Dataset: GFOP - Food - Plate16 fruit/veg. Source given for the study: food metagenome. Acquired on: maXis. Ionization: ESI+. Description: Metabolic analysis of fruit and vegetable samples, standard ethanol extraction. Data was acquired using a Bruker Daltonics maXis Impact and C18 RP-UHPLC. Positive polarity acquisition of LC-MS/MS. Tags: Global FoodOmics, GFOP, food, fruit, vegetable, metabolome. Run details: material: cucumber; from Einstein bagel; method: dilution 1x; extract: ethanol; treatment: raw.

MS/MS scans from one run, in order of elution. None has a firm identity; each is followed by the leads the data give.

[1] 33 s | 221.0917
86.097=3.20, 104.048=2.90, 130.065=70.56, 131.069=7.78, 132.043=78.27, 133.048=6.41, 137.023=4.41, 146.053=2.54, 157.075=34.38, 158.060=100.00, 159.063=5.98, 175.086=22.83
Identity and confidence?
Tentatively Oxindolylalanine, NC(CC1C(=O)Nc2ccccc21)C(=O)O (C11H12N2O3, [M+H]+). Estimated probability 0.55.
Fragment ions: 130.065: C9H8N+ (C2H5NO3 lost) | 137.023: C7H5O3+ (C4H8N2 lost) | 158.060: C10H8NO+ (CH5NO2 lost) | 175.086: C10H11N2O+ (CH2O2 lost)
Possible structures for C11H12N2O3 [M+H]+ (probability): Oxindolylalanine, NC(CC1C(=O)Nc2ccccc21)C(=O)O (0.55) | O=C(O)C1CC2c3ccccc3NOC2N1 (0.06) | O=C(O)C1CC2(O)c3ccccc3NC2N1 (0.05) | other (0.34)

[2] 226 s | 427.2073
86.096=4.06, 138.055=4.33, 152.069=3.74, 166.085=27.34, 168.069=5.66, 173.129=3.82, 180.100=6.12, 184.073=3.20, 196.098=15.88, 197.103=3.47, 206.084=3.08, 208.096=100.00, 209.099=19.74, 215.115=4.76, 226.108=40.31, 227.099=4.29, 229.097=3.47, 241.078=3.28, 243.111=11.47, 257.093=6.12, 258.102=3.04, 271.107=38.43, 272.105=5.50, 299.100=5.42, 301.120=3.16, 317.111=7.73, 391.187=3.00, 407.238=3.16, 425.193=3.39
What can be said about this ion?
No formula scored well. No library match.

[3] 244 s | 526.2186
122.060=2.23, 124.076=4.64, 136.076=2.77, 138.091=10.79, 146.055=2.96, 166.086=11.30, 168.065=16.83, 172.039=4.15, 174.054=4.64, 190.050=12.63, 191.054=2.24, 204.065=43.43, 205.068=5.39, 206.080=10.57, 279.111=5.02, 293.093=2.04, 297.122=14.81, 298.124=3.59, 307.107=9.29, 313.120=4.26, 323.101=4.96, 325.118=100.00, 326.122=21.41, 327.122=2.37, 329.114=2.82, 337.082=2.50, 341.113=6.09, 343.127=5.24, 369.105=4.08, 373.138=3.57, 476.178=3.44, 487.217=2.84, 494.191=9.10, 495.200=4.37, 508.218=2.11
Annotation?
C27H32N3O8+; most likely C27H31N3O8 as [M+H]+. No structure assigned. Estimated probability 0.77.
Fragment ions: 124.076: C7H10NO+ | 138.091: C8H12NO+ | 166.086: C9H12NO2+ | 168.065: C8H10NO3+ | 172.039: C10H6NO2+ | 190.050: C10H8NO3+ | 204.065: C11H10NO3+ | 297.122: C17H17N2O3+ | 307.107: C18H15N2O3+ | 313.120: C17H17N2O4+ | 325.118: C18H17N2O4+ | 341.113: C18H17N2O5+ (C9H15NO3 lost) | 494.191: C26H28N3O7+ (CH4O lost)

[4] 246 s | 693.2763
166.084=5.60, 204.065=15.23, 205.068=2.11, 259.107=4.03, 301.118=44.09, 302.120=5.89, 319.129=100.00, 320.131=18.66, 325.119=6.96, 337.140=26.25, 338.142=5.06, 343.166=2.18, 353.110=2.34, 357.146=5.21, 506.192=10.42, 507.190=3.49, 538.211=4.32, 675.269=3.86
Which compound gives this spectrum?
C35H41N4O11+; most likely C35H40N4O11 as [M+H]+. No structure assigned. Likely class: Tetrapyrroles and derivatives. Estimated probability 0.72.
Fragment ions: 204.065: C11H10NO3+ | 259.107: C14H15N2O3+ | 301.118: C16H17N2O4+ | 319.129: C16H19N2O5+ | 325.119: C18H17N2O4+ | 337.140: C16H21N2O6+ | 357.146: C19H21N2O5+ | 506.192: C27H28N3O7+ (C8H13NO4 lost)
Possible structures for C35H40N4O11 [M+H]+ (probability): COC(=O)C1C(=O)c2c([nH]c(Cc3[nH]c(C=O)c(C)c3CCO)c2C)C1c1[nH]c(C=C2NC(=O)C(C(O)CO)=C2CO)c(C)c1CCC(=O)O (in silico) (0.11) | other (0.89)

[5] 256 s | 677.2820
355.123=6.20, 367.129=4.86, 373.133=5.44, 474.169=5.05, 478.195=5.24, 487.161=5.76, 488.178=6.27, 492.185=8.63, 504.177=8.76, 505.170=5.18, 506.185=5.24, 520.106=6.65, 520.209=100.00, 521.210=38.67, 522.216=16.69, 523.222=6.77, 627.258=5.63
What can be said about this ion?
Tentative composition C35H41N4O10+. A better scan would help confirm this. Estimated probability 0.74.
Fragment ions: 355.123: C26H15N2+ | 367.129: C20H19N2O5+ | 373.133: C14H21N4O8+ | 474.169: C26H24N3O6+ | 492.185: C24H30NO10+ (C11H11N3 lost) | 504.177: C27H26N3O7+ (C8H15NO3 lost) | 520.209: C28H30N3O7+ (C7H11NO3 lost)

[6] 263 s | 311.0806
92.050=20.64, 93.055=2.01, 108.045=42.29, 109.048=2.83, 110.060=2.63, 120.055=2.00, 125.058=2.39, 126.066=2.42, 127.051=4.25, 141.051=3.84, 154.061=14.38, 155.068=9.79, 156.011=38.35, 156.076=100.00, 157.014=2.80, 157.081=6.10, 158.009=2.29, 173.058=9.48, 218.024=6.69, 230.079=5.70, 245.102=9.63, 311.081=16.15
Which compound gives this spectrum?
[M+H]+ of C12H14N4O4S, probably Sulfadimethoxine, COc1cc(NS(=O)(=O)c2ccc(N)cc2)nc(OC)n1. Likely class: Benzene and substituted derivatives. Estimated probability 0.79.
Fragment ions: 92.050: C6H6N+ | 108.045: C6H6NO+ | 127.051: C5H7N2O2+ (C7H8N2O2S lost) | 154.061: C6H8N3O2+ (C6H7NO2S lost) | 156.011: C6H6NO2S+ (C6H9N3O2 lost) | 156.076: C6H10N3O2+ (C6H5NO2S lost) | 218.024: C6H8N3O4S+ (C6H7N lost) | 245.102: C12H13N4O2+ (H2O2S lost) | 311.081: C12H15N4O4S+ (precursor)
Possible structures for C12H14N4O4S [M+H]+ (probability): Sulfadimethoxine, COc1cc(NS(=O)(=O)c2ccc(N)cc2)nc(OC)n1 (0.79) | sulphamoprine, COc1cc(OC)nc(NS(=O)(=O)c2ccc(N)cc2)n1 (0.09) | Sulfadoxine, COc1ncnc(NS(=O)(=O)c2ccc(N)cc2)c1OC (0.05) | other (0.07)

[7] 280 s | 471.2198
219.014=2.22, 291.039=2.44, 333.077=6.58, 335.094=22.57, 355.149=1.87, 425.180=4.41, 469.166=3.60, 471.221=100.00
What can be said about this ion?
C21H36NaO10+; most likely C21H36O10 as [M+Na]+. No structure assigned. Estimated probability 0.77.
Fragment ions: 219.014: C7H7O8+ | 333.077: C11H18NaO10+ (C10H18 lost) | 335.094: C11H20NaO10+ (C10H16 lost) | 425.180: C19H30NaO9+ (C2H6O lost) | 471.221: C21H36NaO10+ (precursor)
Possible structures for C21H36O10 [M+Na]+ (probability): C=CC(C)(CCC=C(C)C)OC1OC(COC2OC(CO)C(O)C2O)C(O)C(O)C1O (0.30) | Linalyl beta-vicianoside, C=CC(C)(CCC=C(C)C)OC1OC(COC2OCC(O)C(O)C2O)C(O)C(O)C1O (0.18) | CC(C)=CCCC(C)=CCOC1OC(COC2OC(CO)C(O)C2O)C(O)C(O)C1O (0.06) | C=CC(C)(CCC=C(C)C)OC1OC(COC2OCC(O)(CO)C2O)C(O)C(O)C1O (0.05) | other (0.41)

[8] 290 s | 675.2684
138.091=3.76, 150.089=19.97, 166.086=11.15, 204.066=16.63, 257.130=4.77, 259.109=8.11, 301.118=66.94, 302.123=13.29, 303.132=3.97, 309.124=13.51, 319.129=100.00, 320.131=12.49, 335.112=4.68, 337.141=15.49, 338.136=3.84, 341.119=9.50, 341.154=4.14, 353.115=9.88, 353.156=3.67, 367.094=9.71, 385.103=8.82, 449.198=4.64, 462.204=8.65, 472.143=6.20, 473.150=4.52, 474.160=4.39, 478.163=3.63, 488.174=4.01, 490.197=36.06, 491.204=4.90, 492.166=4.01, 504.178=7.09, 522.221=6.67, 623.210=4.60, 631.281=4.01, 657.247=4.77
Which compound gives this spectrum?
C35H39N4O10+; most likely C35H38N4O10 as [M+H]+. No structure assigned. Likely class: Tetrapyrroles and derivatives. A better scan would help confirm this. Estimated probability 0.84.
Fragment ions: 166.086: C9H12NO2+ | 204.066: C11H10NO3+ | 257.130: C15H17N2O2+ | 259.109: C14H15N2O3+ | 301.118: C16H17N2O4+ | 309.124: C18H17N2O3+ | 319.129: C16H19N2O5+ | 335.112: C17H19O7+ | 337.141: C16H21N2O6+ | 341.154: C24H21O2+ | 353.115: C19H17N2O5+ | 367.094: C19H15N2O6+ | 385.103: C19H17N2O7+ | 490.197: C27H28N3O6+ (C8H11NO4 lost) | 492.166: C27H26NO8+ (C8H13N3O2 lost) | 504.178: C27H26N3O7+ (C8H13NO3 lost)

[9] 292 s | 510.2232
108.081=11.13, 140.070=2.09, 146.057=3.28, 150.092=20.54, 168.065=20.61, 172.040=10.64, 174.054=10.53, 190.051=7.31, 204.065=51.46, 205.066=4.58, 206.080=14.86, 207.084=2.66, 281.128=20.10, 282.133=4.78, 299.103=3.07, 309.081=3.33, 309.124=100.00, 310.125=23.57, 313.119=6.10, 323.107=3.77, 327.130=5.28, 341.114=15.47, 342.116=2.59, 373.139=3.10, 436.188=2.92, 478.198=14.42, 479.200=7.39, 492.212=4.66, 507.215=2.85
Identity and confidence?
Tentative composition C27H32N3O7+. Estimated probability 0.85.
Fragment ions: 108.081: C7H10N+ | 150.092: C9H12NO+ | 168.065: C8H10NO3+ | 172.040: C10H6NO2+ | 204.065: C11H10NO3+ | 281.128: C17H17N2O2+ | 309.124: C18H17N2O3+ | 313.119: C17H17N2O4+ (C10H15NO3 lost) | 341.114: C18H17N2O5+ (C9H15NO2 lost) | 478.198: C26H28N3O6+ (CH4O lost) | 492.212: C27H30N3O6+ (H2O lost)

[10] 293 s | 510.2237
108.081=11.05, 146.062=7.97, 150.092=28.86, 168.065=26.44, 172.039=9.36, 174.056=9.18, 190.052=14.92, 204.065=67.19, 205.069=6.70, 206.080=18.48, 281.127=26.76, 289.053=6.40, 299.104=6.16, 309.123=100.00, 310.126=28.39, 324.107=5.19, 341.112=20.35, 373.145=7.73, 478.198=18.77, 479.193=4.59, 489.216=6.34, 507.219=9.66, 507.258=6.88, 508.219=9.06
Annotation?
Tentative composition C27H32N3O7+. Estimated probability 0.85.
Fragment ions: 108.081: C7H10N+ | 150.092: C9H12NO+ | 168.065: C8H10NO3+ | 172.039: C10H6NO2+ | 204.065: C11H10NO3+ | 281.127: C17H17N2O2+ | 299.104: C16H15N2O4+ | 309.123: C18H17N2O3+ | 324.107: C15H18NO7+ (C12H14N2 lost) | 341.112: C18H17N2O5+ (C9H15NO2 lost) | 373.145: C24H21O4+ (C3H11N3O3 lost) | 478.198: C26H28N3O6+ (CH4O lost)

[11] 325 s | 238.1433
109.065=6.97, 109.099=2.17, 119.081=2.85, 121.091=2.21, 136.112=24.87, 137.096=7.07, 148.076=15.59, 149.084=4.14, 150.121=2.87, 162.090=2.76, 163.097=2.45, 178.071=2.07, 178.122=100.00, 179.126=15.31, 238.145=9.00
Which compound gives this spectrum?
C13H20NO3+; most likely C13H19NO3 as [M+H]+. No structure assigned. Estimated probability 0.85.
Fragment ions: 109.065: C7H9O+ (C6H11NO2 lost) | 136.112: C9H14N+ (C4H6O3 lost) | 137.096: C9H13O+ (C4H7NO2 lost) | 148.076: C9H10NO+ (C4H10O2 lost) | 178.122: C11H16NO+ (C2H4O2 lost) | 238.145: C13H20NO3+ (precursor)

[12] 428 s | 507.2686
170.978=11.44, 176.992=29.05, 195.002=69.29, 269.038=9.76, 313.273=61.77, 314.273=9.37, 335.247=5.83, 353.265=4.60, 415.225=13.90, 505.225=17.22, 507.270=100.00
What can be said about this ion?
The ion is C22H45NaO9P+. Likely class: Glycerophospholipids. Estimated probability 1.00.
Fragment ions: 176.992: C3H7NaO5P+ | 313.273: C19H37O3+ (C3H8NaO6P lost) | 353.265: C19H38NaO4+ (C3H7O5P lost) | 415.225: C21H36O6P+ (CH9NaO3 lost) | 507.270: C22H45NaO9P+ (precursor)

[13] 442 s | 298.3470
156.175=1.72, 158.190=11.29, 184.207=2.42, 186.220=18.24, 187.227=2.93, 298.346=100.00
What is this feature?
The ion is C20H44N+.

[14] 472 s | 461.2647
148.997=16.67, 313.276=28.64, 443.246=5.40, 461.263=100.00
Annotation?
The ion is C21H43NaO7P+. A better scan would help confirm this.

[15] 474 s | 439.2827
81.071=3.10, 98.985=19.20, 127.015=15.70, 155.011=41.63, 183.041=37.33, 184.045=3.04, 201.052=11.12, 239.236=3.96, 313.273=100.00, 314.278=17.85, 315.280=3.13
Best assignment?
[M+H]+ of C21H43O7P; a weak lead is CCCCCCCCCCCCCCCC(=O)OCC(O)COP(=O)(O)OCC or something close to it. Likely class: Glycerophospholipids. Estimated probability 0.69.
Fragment ions: 98.985: H4O4P+ | 127.015: C2H8O4P+ | 155.011: C3H8O5P+ | 183.041: C5H12O5P+ | 201.052: C5H14O6P+ | 313.273: C19H37O3+ (C2H7O4P lost)
Possible structures for C21H43O7P [M+H]+ (probability): CCCCCCCCCCCCCCCC(=O)OCC(O)COP(=O)(O)OCC (0.69) | CCCCCCCCCCCCCCCC(=O)OCC(O)COP(=O)(OC)OC (0.07) | other (0.24)

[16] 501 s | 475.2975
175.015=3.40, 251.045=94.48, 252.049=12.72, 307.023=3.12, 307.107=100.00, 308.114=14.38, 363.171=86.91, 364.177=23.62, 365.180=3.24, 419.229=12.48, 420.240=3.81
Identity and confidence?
Tentative composition C28H44O4P+. A better scan would help confirm this.
